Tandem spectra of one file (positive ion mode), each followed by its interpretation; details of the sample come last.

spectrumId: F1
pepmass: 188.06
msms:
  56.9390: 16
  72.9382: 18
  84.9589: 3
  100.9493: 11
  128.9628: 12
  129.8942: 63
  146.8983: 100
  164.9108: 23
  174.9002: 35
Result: Reads as inorganic or metal-containing ion. tR 2.3 min.

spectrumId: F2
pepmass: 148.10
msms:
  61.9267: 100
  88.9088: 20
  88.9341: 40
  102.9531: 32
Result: Reads as inorganic or metal-containing ion. A better scan would help confirm this. tR 2.3 min.

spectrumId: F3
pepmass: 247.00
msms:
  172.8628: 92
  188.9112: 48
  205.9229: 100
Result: Reads as inorganic or metal-containing ion. A better scan would help confirm this. tR 2.3 min.

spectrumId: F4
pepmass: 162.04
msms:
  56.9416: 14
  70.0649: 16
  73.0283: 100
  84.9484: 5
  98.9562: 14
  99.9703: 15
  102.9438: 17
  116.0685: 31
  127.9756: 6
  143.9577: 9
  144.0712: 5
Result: No confident formula. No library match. tR 2.3 min.

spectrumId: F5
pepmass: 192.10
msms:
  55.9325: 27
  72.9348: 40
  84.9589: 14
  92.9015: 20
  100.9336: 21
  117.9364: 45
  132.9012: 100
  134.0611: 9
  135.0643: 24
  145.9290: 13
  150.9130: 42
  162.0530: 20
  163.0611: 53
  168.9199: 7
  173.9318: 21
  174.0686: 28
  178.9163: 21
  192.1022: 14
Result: Reads as inorganic or metal-containing ion. A better scan would help confirm this. tR 2.3 min.

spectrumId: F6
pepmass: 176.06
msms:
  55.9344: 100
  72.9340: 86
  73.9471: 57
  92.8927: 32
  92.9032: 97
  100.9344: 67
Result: Reads as inorganic or metal-containing ion. tR 2.3 min.

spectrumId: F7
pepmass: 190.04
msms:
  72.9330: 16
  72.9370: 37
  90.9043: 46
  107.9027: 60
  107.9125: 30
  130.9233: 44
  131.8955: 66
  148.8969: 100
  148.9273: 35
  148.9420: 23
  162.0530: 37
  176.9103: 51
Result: Reads as inorganic or metal-containing ion. tR 2.3 min.

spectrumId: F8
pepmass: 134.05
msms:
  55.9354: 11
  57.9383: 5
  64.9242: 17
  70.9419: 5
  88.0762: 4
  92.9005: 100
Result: Reads as inorganic or metal-containing ion. tR 2.3 min.

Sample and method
Mass spectrometer: ABI Sciex 5600 TripleTOF
Preparation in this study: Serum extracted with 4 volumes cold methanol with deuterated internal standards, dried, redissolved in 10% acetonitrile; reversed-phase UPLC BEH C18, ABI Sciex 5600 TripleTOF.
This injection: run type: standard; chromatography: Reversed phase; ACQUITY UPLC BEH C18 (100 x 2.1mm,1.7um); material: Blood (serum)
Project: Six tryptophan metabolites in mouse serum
